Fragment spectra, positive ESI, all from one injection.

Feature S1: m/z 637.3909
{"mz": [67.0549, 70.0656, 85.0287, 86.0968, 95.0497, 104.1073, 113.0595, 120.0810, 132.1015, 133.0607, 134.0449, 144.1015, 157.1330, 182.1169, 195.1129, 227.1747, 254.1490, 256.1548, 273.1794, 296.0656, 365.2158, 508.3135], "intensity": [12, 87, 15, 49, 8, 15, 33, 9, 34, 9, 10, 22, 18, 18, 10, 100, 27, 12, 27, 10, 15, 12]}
Fragments with one fitting formula: 120.0810 C8H10N+, 104.1073 C5H14NO+, 95.0497 C6H7O+, 86.0968 C5H12N+, 85.0287 C4H5O2+, 70.0656 C4H8N+, 67.0549 C5H7+. Commonly read as 86.0968 (leucine or isoleucine immonium), 70.0656 (proline immonium), though other structures fit. Retention time: 103 s.

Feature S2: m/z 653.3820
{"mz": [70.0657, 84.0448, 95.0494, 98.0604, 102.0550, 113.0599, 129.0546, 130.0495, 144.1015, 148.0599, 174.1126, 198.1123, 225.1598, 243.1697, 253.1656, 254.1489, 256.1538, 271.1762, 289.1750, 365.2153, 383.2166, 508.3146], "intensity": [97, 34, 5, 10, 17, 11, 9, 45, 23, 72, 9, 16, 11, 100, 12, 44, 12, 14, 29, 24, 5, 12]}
Fragments with one fitting formula: 174.1126 C8H16NO3+, 130.0495 C5H8NO3+, 129.0546 C6H9O3+, 113.0599 C6H9O2+, 102.0550 C4H8NO2+, 98.0604 C5H8NO+, 95.0494 C6H7O+, 84.0448 C4H6NO+, 70.0657 C4H8N+. Commonly read as 84.0448 (glutamate or glutamine fragment), 70.0657 (proline immonium), though other structures fit. Retention time: 104 s.

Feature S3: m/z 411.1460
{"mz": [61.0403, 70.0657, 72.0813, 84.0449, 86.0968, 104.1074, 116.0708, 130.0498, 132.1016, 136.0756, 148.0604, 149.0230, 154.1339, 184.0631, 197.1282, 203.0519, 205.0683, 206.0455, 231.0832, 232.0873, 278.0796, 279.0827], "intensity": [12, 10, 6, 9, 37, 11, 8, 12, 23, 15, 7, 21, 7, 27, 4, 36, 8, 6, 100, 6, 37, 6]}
Losses from the precursor: C6H12O6 to 231.0832. Fragments with one fitting formula: 154.1339 C8H16N3+, 130.0498 C5H8NO3+, 116.0708 C5H10NO2+, 104.1074 C5H14NO+, 86.0968 C5H12N+, 84.0449 C4H6NO+, 72.0813 C4H10N+, 70.0657 C4H8N+. Commonly read as 86.0968 (leucine or isoleucine immonium), though other structures fit. Retention time: 108 s.

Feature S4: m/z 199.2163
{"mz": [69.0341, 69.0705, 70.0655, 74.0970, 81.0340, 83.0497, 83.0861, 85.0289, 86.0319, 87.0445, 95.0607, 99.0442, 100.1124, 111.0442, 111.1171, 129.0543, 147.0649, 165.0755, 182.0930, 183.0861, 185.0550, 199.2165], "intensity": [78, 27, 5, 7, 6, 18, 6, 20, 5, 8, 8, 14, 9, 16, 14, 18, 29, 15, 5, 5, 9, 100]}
Best ion formula, uncertain: C12H27N2+. Some main peaks are unassigned, so the spectrum may be mixed. Retention time: 108 s.

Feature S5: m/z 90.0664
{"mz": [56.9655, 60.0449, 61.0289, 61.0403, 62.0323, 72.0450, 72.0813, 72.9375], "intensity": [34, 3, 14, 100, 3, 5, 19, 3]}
Fragments with one fitting formula: 61.0289 C2H5O2+. Retention time: 109 s.

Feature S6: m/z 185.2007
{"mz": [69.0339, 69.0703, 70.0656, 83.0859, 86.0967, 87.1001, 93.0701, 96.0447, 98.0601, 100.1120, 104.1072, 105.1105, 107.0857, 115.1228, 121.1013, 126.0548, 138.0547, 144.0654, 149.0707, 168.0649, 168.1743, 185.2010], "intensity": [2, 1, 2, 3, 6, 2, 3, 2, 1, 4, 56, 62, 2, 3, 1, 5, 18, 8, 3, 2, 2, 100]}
Fragments with one fitting formula: 100.1120 C6H14N+, 86.0967 C5H12N+, 83.0859 C6H11+. Retention time: 109 s.

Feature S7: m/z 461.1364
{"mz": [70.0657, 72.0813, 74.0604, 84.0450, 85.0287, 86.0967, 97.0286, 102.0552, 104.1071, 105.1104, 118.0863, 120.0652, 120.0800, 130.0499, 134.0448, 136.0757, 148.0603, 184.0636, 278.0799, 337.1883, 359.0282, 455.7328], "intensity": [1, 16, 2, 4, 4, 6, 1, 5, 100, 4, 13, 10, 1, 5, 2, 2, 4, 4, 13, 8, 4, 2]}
Fragments with one fitting formula: 120.0652 C4H10NO3+, 118.0863 C5H12NO2+, 104.1071 C5H14NO+, 86.0967 C5H12N+, 72.0813 C4H10N+. Commonly read as 104.1071 (choline), though other structures fit. Formula candidates: C22H25N2O7S+ (85% of fragment height). Retention time: 110 s.

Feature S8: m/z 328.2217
{"mz": [60.0450, 70.0657, 72.0813, 84.0448, 85.0289, 86.0969, 88.0761, 97.0289, 98.9845, 102.0554, 116.0706, 120.0659, 130.0497, 132.1017, 148.0602, 152.0566, 184.0632, 185.0926, 185.1643, 215.1387, 223.0182, 241.0039], "intensity": [4, 21, 13, 28, 11, 100, 4, 14, 52, 9, 29, 7, 38, 67, 25, 11, 7, 8, 17, 8, 8, 12], "annotation": ["C2H6NO+", "C4H8N+", "C4H10N+", "C4H6NO+", "C4H5O2+", "C5H12N+", "C4H10NO+", "C5H5O2+", "", "C4H8NO2+", "C5H10NO2+", "C4H10NO3+", "C5H8NO3+", "C6H14NO2+", "C5H10NO4+", "", "", "C8H13N2O3+", "C10H21N2O+", "C10H19N2O3+", "", ""]}
Ion C16H30N3O4+, likely [M+H]+ of C16H29N3O4; structure open. Retention time: 115 s.
Ranked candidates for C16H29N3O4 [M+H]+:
- Leu-Val-Pro, CC(C)CC(N)C(=O)NC(C(=O)N1CCCC1C(=O)O)C(C)C: 0.21
- Ile-Val-Pro, CCC(C)C(N)C(=O)NC(C(=O)N1CCCC1C(=O)O)C(C)C: 0.08
- Val-Ile-Pro, CCC(C)C(NC(=O)C(N)C(C)C)C(=O)N1CCCC1C(=O)O: 0.07
- Val-Leu-Pro, CC(C)CC(NC(=O)C(N)C(C)C)C(=O)N1CCCC1C(=O)O: 0.06
- not listed: 0.58

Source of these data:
The study covers: Bacteria, Fungi
Instrument: Q Exactive Plus
Run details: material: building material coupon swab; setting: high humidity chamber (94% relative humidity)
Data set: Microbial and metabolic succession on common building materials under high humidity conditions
